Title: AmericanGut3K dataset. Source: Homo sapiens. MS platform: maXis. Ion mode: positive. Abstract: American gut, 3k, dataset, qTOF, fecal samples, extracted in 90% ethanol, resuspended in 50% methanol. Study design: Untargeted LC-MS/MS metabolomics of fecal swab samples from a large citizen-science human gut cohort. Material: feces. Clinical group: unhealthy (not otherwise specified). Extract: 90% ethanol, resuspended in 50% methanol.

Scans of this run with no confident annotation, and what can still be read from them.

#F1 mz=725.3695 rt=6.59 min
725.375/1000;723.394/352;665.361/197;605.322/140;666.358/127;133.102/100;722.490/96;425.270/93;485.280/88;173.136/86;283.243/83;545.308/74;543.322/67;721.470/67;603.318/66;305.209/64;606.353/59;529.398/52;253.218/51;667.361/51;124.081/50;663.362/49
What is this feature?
Tentative composition C35H58NaO14+. This scan alone may not settle the call.

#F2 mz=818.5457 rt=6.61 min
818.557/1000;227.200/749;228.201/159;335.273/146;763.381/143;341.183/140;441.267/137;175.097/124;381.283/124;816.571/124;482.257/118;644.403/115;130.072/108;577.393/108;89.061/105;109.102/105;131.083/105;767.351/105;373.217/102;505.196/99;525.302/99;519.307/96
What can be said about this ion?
Ion formula C39H80NO16+; adduct and structure open. This scan alone may not settle the call.

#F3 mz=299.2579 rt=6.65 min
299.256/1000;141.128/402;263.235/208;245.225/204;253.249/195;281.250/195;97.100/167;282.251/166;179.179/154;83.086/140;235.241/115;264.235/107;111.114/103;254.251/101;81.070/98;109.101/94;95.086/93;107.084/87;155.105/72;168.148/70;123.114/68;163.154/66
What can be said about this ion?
Ion C18H35O3+, likely [M+H]+ of C18H34O3; structure open. Confidence 0.83.
Assigned peaks: 81.070: C6H9+; 95.086: C7H11+; 97.100: C7H13+; 107.084: C8H11+; 109.101: C8H13+; 141.128: C9H17O+; 155.105: C9H15O2+; 179.179: C13H23+; 235.241: C17H31+ (loss of CH2O2 + H2O); 245.225: C18H29+ (loss of 3 H2O); 263.235: C18H31O+ (loss of 2 H2O); 299.256: precursor
Structure candidates for C18H34O3 [M+H]+, most likely first: 0.25 10-Oxooctadecanoic acid, CCCCCCCCC(=O)CCCCCCCCC(=O)O; 0.05 FA 18:1+1O, CCCCCCCCC1OC1CCCCCCCC(=O)O; 0.70 something else

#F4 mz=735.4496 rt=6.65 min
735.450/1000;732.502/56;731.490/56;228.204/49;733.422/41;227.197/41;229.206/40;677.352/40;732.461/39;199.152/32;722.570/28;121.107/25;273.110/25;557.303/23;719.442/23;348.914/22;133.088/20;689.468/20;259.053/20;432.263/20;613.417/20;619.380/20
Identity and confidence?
Tentative composition C35H68NaO14+. Another ion of the same compound would help confirm this.

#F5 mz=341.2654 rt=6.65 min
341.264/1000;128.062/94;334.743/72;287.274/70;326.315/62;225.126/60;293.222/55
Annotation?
Ion formula C18H38NaO4+; adduct and structure open. Another ion of the same compound would help confirm this.

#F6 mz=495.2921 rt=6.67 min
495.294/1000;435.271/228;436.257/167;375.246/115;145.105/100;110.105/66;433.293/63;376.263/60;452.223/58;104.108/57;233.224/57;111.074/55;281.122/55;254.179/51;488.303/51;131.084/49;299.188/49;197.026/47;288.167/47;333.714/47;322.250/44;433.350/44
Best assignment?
Ion formula C25H44NaO8+; adduct and structure open. This scan alone may not settle the call.

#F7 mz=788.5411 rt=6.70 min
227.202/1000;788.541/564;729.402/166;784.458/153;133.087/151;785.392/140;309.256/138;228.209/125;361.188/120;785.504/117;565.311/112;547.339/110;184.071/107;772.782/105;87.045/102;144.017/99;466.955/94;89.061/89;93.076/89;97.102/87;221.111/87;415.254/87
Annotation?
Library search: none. No formula scored well. Small ions: 97.102 C7H13+, 87.045 C4H7O2+.

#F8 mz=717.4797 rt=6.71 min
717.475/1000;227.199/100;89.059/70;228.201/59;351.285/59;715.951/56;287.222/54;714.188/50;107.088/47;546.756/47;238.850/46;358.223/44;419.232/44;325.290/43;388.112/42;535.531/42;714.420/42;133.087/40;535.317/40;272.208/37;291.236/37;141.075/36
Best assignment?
Tentative composition C38H69O12+. This scan alone may not settle the call.

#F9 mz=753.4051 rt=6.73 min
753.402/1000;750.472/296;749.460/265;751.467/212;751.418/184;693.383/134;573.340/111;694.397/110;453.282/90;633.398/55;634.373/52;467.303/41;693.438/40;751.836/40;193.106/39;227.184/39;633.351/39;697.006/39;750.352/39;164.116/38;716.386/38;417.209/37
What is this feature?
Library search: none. No formula scored well. Losses from the precursor: C2H4O2 to 693.383, C6H12O6 to 573.340.

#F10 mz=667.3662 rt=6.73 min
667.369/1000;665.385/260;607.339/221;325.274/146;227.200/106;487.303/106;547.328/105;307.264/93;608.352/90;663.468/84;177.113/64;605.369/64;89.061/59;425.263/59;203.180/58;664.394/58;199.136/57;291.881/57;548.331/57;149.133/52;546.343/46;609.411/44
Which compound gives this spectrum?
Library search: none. No formula scored well. Losses from the precursor: C6H12O6 to 487.303. Small ions: 149.133 C11H17+.

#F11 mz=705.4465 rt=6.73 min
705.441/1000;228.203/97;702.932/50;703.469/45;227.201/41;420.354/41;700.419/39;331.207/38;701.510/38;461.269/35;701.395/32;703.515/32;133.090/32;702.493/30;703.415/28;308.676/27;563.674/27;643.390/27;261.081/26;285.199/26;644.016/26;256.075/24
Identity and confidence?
Tentative composition C36H65O13+. This scan alone may not settle the call.

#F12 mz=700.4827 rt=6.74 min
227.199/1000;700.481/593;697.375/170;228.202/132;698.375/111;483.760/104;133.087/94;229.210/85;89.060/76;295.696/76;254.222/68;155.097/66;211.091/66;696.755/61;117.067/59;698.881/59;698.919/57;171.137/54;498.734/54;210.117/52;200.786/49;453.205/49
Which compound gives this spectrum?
Tentatively CCCCCCCCCCCC(=O)OCCOCCOCCOCCOCCOCCOCCOCCOCCOCCOC(C)=O or a related isomer (C34H66O13, [M+NH4]+). This scan alone may not settle the call. Confidence 0.69.
Assigned peaks: 89.060: C4H9O2+; 133.087: C6H13O3+; 171.137: C10H19O2+; 227.199: C14H27O2+; 700.481: precursor
Structure candidates for C34H66O13 [M+NH4]+, most likely first: 0.69 CCCCCCCCCCCC(=O)OCCOCCOCCOCCOCCOCCOCCOCCOCCOCCOC(C)=O; 0.03 CCCCCCCCCCCC(=O)OCCOCCOCCOCCOCCOCCOCCOCCOCCOCCC(=O)OC; 0.28 something else

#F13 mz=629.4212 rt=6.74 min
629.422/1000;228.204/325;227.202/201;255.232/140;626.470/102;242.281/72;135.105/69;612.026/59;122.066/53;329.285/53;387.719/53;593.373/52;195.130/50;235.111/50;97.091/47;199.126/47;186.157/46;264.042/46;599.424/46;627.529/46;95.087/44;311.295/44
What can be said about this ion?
Tentative composition C34H61O10+. This scan alone may not settle the call.

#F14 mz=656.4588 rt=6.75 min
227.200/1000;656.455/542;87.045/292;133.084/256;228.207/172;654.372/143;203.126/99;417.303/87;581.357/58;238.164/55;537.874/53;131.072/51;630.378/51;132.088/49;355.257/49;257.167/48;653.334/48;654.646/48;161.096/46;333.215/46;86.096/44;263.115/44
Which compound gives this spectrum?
Likely CCCCCCCCCCCC(=O)OCCOCCOCCOCCOCCOCCOCCOCCOCCOC(C)=O or a close isomer (C32H62O12, [M+NH4]+). This scan alone may not settle the call. Confidence 0.75.
Assigned peaks: 161.096: C11H13O+; 227.200: C14H27O2+; 238.164: C10H24NO5+; 656.455: precursor
Structure candidates for C32H62O12 [M+NH4]+, most likely first: 0.75 CCCCCCCCCCCC(=O)OCCOCCOCCOCCOCCOCCOCCOCCOCCOC(C)=O; 0.25 something else

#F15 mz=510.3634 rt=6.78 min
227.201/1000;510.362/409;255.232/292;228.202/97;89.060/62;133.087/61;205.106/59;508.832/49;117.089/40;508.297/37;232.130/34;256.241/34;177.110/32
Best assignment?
Tentative composition C25H52NO9+. Confidence 0.66.
Assigned peaks: 89.060: C4H9O2+; 205.106: C9H17O5+; 227.201: C14H27O2+; 255.232: C16H31O2+; 510.362: precursor
Structure candidates for C25H48O9 [M+NH4]+, most likely first: 0.42 CCCCCCCCCCCC(=O)OCCOCCOCCOCCOCCOCC(=O)OC; 0.12 CCCCCCCCCCCC(=O)OCCOCCOCCOCCOCCOCCC(=O)O; 0.46 something else

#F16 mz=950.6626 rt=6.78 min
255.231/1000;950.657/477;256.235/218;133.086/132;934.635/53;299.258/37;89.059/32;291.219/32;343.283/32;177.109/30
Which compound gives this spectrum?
Tentatively CCCCCCCCCCCCCC(=O)OCCOCCOCCOCCOCCOCCOCCOCCOCCOCCOCCOCCOCCOCCOCCOCCO or a related isomer (C46H92O18, [M+NH4]+). Class: Fatty Acyls. This scan alone may not settle the call. Confidence 0.69.
Assigned peaks: 133.086: C6H13O3+; 255.231: C16H31O2+; 950.657: precursor
Structure candidates for C46H92O18 [M+NH4]+, most likely first: 0.69 CCCCCCCCCCCCCC(=O)OCCOCCOCCOCCOCCOCCOCCOCCOCCOCCOCCOCCOCCOCCOCCOCCO; 0.31 something else

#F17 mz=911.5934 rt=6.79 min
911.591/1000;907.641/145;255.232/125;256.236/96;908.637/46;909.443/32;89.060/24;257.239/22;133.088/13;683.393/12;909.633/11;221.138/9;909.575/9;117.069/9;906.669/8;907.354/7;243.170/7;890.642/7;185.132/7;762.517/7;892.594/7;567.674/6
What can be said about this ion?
Tentative composition C44H88NaO17+.

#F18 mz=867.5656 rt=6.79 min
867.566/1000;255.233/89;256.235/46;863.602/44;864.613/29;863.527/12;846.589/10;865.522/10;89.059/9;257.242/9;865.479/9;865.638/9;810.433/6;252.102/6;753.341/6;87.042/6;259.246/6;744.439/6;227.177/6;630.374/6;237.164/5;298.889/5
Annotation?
Tentative composition C42H84NaO16+. Another ion of the same compound would help confirm this.

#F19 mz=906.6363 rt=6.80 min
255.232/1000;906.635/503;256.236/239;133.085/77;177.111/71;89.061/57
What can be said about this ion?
Tentatively Menaquinone-4, CC(C)=CCCC(C)=CCCC(C)=CCCC(C)=CCC1=C(C)C(=O)c2ccccc2C1=O (C31H40O2, [2M+NH4]+). Another ion of the same compound would help confirm this. Confidence 0.52.
Assigned peaks: 255.232: C16H31O2+; 906.635: precursor

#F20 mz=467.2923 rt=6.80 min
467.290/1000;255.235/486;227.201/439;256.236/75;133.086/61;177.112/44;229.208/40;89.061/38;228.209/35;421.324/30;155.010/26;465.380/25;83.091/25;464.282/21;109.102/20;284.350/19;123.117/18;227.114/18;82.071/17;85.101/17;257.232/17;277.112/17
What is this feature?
Tentative composition C31H40NaO2+. This scan alone may not settle the call.

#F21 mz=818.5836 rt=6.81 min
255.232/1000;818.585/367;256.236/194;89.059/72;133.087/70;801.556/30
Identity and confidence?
Likely CCCCCCCCCCCCCC(=O)OCCOCCOCCOCCOCCOCCOCCOCCOCCOCCOCCOCCOCCO or a close isomer (C40H80O15, [M+NH4]+). Class: Fatty Acyls. Confidence 0.78.
Assigned peaks: 89.059: C4H9O2+; 133.087: C6H13O3+; 255.232: C16H31O2+; 818.585: precursor
Structure candidates for C40H80O15 [M+NH4]+, most likely first: 0.78 CCCCCCCCCCCCCC(=O)OCCOCCOCCOCCOCCOCCOCCOCCOCCOCCOCCOCCOCCO; 0.22 something else

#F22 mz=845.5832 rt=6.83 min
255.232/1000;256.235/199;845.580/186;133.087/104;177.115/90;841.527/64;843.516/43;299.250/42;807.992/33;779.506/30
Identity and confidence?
Tentative composition C42H85O16+. Another ion of the same compound would help confirm this. Confidence 0.88.
Assigned peaks: 255.232: C16H31O2+; 845.580: precursor
